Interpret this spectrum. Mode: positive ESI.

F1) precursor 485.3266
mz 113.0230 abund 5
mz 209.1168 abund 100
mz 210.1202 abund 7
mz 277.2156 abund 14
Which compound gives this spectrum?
Low-mass fragments fit 113.0230 C5H5O3+. Candidate ion formulas, none certain: C30H45O5+, score 0.16. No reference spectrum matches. Retention 9.1 min.

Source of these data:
Source: Alternaria
Mass spectrometer: Q Exactive
Extract: ethyl acetate
Time: 3 weeks
Method: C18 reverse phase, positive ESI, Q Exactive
Material: fungal culture extract
Title: Chemical and Genetic Fungal Diversity
Tags: LCMS, ALTERNARIA
